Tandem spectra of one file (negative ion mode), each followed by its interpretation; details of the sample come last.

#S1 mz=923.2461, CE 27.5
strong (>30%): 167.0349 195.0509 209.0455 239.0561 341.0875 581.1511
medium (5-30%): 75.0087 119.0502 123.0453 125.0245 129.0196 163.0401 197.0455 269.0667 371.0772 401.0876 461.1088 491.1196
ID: The ion is C41H47O24-. Confidence 0.91.
Fragment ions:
491.1196: C23H23O12-
371.0772: C19H15O8-
269.0667: C12H13O7-
239.0561: C11H11O6-
209.0455: C10H9O5-
197.0455: C9H9O5-
195.0509: C6H11O7-
167.0349: C8H7O4-
163.0401: C9H7O3-
129.0196: C5H5O4-
125.0245: C6H5O3-
123.0453: C7H7O2-
119.0502: C8H7O-
75.0087: C2H3O3-

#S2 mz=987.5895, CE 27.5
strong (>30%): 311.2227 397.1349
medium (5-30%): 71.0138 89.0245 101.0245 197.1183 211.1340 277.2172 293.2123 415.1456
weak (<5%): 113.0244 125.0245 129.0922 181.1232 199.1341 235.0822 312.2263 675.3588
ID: Fragments with one fitting formula: 101.0245 C4H5O3-, 89.0245 C3H5O3-, 71.0138 C3H3O2-.

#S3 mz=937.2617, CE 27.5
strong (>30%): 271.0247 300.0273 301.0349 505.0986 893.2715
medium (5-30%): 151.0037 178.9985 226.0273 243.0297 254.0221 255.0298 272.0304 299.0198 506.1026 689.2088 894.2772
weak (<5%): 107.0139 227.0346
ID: C42H49O24-; most likely C42H50O24 as [M-H]-. No structure assigned.

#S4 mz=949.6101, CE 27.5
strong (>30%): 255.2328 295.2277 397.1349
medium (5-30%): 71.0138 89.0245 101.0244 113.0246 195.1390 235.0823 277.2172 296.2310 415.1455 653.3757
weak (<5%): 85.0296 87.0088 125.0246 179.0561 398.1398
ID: Fragments with one fitting formula: 113.0246 C5H5O3-, 101.0244 C4H5O3-, 89.0245 C3H5O3-, 71.0138 C3H3O2-.

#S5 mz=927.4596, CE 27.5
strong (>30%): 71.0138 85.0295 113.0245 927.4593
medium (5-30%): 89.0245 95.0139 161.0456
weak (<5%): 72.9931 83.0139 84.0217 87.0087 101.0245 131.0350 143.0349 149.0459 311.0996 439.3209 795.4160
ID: Fragments with one fitting formula: 113.0245 C5H5O3-, 95.0139 C5H3O2-, 89.0245 C3H5O3-, 85.0295 C4H5O2-, 71.0138 C3H3O2-.

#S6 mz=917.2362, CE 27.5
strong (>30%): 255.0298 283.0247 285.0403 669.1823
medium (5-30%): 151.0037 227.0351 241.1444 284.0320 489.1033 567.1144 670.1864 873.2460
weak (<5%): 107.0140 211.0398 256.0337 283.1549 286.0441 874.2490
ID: C42H45O23-; most likely C42H46O23 as [M-H]-. No structure assigned.

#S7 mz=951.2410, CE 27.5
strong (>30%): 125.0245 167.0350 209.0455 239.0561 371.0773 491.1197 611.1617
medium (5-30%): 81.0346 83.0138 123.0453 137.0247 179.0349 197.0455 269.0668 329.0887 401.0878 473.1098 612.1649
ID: Tentative composition C42H47O25-. Confidence 0.76.
Fragment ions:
611.1617: C27H31O16-
491.1197: C23H23O12-
473.1098: C23H21O11-
401.0878: C20H17O9-
371.0773: C19H15O8-
329.0887: C14H17O9-
269.0668: C12H13O7-
239.0561: C11H11O6-
209.0455: C10H9O5-
197.0455: C9H9O5-
179.0349: C9H7O4-
167.0350: C8H7O4-
137.0247: C7H5O3-
125.0245: C6H5O3-
123.0453: C7H7O2-
83.0138: C4H3O2-
81.0346: C5H5O-

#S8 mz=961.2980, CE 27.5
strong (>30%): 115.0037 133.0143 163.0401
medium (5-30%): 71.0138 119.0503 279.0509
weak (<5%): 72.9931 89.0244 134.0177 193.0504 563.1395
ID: Fragments with one fitting formula: 119.0503 C8H7O-, 115.0037 C4H3O4-, 71.0138 C3H3O2-.

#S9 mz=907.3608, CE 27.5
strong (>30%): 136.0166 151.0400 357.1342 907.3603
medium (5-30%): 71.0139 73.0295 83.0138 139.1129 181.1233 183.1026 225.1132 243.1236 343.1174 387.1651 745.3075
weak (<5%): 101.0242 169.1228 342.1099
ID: Fragments with one fitting formula: 139.1129 C9H15O-, 83.0138 C4H3O2-, 73.0295 C3H5O2-, 71.0139 C3H3O2-.

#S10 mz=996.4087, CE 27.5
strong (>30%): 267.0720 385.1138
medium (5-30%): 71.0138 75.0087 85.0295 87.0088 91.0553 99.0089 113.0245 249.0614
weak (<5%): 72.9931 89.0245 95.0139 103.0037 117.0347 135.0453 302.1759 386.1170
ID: Fragments with one fitting formula: 113.0245 C5H5O3-, 99.0089 C4H3O3-, 91.0553 C7H7-, 87.0088 C3H3O3-, 85.0295 C4H5O2-, 75.0087 C2H3O3-, 71.0138 C3H3O2-.

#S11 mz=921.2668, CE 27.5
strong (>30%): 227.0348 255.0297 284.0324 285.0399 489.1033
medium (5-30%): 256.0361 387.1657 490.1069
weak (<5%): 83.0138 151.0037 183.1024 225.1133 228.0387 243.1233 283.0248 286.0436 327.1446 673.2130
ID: C42H49O23-; most likely C42H50O23 as [M-H]-. No structure assigned.

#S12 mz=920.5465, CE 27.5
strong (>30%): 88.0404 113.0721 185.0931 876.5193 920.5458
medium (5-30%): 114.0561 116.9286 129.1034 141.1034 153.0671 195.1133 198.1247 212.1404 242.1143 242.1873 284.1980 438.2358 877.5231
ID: Fragments with one fitting formula: 153.0671 C7H9N2O2-, 141.1034 C7H13N2O-, 129.1034 C6H13N2O-, 114.0561 C5H8NO2-, 113.0721 C5H9N2O-, 88.0404 C3H6NO2-.

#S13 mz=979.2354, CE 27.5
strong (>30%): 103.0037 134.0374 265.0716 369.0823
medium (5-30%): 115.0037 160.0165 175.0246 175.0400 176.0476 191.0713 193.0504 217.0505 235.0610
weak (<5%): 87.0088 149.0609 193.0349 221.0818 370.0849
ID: C43H47O26-; most likely C42H46O24 as [M+HCOO]-. No structure assigned. Confidence 0.75.
Fragment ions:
235.0610: C12H11O5-
221.0818: C12H13O4-
217.0505: C12H9O4-
193.0504: C10H9O4-
191.0713: C11H11O3-
175.0400: C10H7O3-
175.0246: C6H7O6-
149.0609: C9H9O2-
134.0374: C8H6O2-•
115.0037: C4H3O4-
103.0037: C3H3O4-

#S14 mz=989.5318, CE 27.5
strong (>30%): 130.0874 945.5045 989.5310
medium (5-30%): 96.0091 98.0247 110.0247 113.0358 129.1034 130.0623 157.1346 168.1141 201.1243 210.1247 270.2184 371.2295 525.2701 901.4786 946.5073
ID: Fragments with one fitting formula: 157.1346 C8H17N2O-, 130.0874 C6H12NO2-, 129.1034 C6H13N2O-, 113.0358 C4H5N2O2-, 110.0247 C5H4NO2-, 98.0247 C4H4NO2-, 96.0091 C4H2NO2-.

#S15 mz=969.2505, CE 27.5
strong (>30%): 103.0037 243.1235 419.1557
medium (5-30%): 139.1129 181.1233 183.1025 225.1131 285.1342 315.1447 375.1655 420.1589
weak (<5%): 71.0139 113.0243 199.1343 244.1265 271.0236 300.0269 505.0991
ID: Fragments with one fitting formula: 139.1129 C9H15O-, 103.0037 C3H3O4-.

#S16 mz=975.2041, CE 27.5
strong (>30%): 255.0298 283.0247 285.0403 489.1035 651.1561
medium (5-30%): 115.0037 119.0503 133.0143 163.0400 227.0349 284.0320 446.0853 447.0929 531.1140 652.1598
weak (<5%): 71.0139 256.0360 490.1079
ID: C43H43O26-; most likely C43H44O26 as [M-H]-. No structure assigned.

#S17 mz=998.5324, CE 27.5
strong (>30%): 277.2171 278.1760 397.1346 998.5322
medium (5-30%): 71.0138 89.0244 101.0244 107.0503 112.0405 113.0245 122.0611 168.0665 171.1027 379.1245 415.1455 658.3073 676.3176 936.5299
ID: Tentative composition C50H80NO19-.

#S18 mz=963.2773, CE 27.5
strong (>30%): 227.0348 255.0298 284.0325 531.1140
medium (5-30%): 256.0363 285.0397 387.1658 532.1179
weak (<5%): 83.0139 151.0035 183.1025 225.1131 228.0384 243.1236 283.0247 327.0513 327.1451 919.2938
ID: Tentative composition C44H51O24-.

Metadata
Source given for the study: Sedum alfredii
Mass spectrometer: Q Exactive
Study: Reference metabolome of Sedum alfredii, several tissues, redundant spectra removed
